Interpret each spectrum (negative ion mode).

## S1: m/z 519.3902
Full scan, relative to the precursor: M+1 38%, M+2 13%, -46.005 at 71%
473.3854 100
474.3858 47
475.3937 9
Tentative composition C28H55O8-. Elutes at 9.5 min.
Annotated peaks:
- m/z 473.3854 C27H53O6- (CH2O2 lost)

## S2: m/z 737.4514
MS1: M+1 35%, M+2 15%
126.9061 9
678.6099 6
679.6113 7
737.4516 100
Tentative composition C37H69O12S-. A better scan would help confirm this. Elutes at 9.2 min.

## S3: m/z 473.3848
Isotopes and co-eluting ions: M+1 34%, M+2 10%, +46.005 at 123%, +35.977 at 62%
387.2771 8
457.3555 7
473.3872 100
Tentative composition C27H53O6-. This ion alone may not settle the call. Elutes at 9.5 min.

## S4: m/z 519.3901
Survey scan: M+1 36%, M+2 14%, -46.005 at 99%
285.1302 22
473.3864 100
Composition C28H55O8-; not identified further. A better scan would help confirm this. Elutes at 9.3 min.
Annotated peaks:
- m/z 473.3864 C27H53O6- (CH2O2 lost)

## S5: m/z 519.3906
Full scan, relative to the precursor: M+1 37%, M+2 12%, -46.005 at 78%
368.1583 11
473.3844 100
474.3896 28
Composition C28H55O8-; not identified further. Elutes at 9.5 min.
Annotated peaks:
- m/z 473.3844 C27H53O6- (CH2O2 lost)

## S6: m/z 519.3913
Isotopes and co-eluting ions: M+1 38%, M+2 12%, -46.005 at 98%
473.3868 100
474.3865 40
Tentative composition C28H55O8-. Elutes at 9.3 min.
Annotated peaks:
- m/z 473.3868 C27H53O6- (CH2O2 lost)

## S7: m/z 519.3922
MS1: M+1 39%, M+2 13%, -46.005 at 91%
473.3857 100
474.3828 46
Composition C28H55O8-; not identified further. A better scan would help confirm this. Elutes at 9.3 min.
Annotated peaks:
- m/z 473.3857 C27H53O6- (CH2O2 lost)

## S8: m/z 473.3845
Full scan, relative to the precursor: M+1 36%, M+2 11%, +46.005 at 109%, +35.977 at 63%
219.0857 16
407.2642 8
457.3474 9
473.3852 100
Tentative composition C27H53O6-. This ion alone may not settle the call. Elutes at 9.3 min.

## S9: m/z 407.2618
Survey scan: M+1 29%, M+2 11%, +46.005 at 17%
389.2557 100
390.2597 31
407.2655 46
Tentative composition C24H39O3S-. A better scan would help confirm this. Elutes at 9.3 min.

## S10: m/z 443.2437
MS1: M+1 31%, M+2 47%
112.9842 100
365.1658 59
Composition C26H35O6-; not identified further. A better scan would help confirm this. Some main peaks are unassigned, so the spectrum may be mixed. Elutes at 9.4 min.

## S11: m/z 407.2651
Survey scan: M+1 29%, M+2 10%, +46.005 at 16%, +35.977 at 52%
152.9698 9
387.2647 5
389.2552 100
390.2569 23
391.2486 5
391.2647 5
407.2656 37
Composition C20H39O8-; not identified further. A better scan would help confirm this. Elutes at 9.3 min.
Annotated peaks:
- m/z 407.2656 C20H39O8- precursor
- m/z 389.2552 C20H37O7- (H2O lost)

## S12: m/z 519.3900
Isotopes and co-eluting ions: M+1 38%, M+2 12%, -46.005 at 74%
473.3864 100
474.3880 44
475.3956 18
Composition C28H55O8-; not identified further. A better scan would help confirm this. Elutes at 9.5 min.
Annotated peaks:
- m/z 473.3864 C27H53O6- (CH2O2 lost)

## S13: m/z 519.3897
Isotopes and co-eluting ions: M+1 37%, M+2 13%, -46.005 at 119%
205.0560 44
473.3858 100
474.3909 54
Tentative composition C28H55O8-. Elutes at 9.2 min.
Annotated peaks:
- m/z 473.3858 C27H53O6- (CH2O2 lost)

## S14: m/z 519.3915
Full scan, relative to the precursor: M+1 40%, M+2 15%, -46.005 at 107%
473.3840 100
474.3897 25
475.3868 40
Composition C28H55O8-; not identified further. A better scan would help confirm this. Elutes at 9.2 min.
Annotated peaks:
- m/z 473.3840 C27H53O6- (CH2O2 lost)

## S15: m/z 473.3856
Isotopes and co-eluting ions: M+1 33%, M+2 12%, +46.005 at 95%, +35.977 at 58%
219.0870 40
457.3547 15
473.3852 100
Tentative composition C27H53O6-. This ion alone may not settle the call. Elutes at 9.2 min.
Annotated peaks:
- m/z 473.3852 C27H53O6- precursor
- m/z 457.3547 C26H49O6- (CH4 lost)
- m/z 219.0870 C9H15O6-

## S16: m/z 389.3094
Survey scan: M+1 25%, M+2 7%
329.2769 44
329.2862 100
Tentative composition C22H45O3S-. This ion alone may not settle the call. Elutes at 9.2 min.

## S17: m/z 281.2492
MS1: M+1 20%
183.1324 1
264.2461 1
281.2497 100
Composition C18H33O2-; not identified further. A better scan would help confirm this. Elutes at 9.2 min.

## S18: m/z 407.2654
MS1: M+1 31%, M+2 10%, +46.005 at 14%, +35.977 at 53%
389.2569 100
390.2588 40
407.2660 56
Composition C20H39O8-; not identified further. A better scan would help confirm this. Elutes at 9.1 min.

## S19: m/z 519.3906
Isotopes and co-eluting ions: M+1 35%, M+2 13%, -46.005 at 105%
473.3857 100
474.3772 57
Composition C28H55O8-; not identified further. A better scan would help confirm this. Elutes at 9.2 min.
Annotated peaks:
- m/z 473.3857 C27H53O6- (CH2O2 lost)

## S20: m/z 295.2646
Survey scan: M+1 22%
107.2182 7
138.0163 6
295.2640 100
Composition C19H35O2-; not identified further. A better scan would help confirm this. Elutes at 9.6 min.

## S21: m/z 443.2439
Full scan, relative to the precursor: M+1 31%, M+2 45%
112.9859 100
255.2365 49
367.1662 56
Composition C26H35O6-; not identified further. A better scan would help confirm this. Some main peaks are unassigned, so the spectrum may be mixed. Elutes at 9.2 min.

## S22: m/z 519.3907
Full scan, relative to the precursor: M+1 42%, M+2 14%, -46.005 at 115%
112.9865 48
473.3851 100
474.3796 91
Composition C28H55O8-; not identified further. A better scan would help confirm this. Some main peaks are unassigned, so the spectrum may be mixed. Elutes at 9.2 min.

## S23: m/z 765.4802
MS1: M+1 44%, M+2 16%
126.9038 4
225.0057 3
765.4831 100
Tentative composition C39H73O12S-. A better scan would help confirm this. Elutes at 9.5 min.

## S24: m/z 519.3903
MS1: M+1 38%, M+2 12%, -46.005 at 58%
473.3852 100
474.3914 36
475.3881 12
Tentative composition C28H55O8-. Elutes at 9.6 min.
Annotated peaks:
- m/z 473.3852 C27H53O6- (CH2O2 lost)

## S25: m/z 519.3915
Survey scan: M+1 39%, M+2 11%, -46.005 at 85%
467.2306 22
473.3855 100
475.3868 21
Tentative composition C28H55O8-. Elutes at 9.4 min.
Annotated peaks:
- m/z 473.3855 C27H53O6- (CH2O2 lost)

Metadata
Source: Asparagopsis taxiformis
Mass spectrometer: Bruker timsTOF
Study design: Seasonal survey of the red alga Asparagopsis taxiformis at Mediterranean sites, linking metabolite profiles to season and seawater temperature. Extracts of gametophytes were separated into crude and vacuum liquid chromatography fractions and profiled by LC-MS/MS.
Extract: crude extract
Sampling year: 2022
Time: Fall
Material: gametophyte thalli
Data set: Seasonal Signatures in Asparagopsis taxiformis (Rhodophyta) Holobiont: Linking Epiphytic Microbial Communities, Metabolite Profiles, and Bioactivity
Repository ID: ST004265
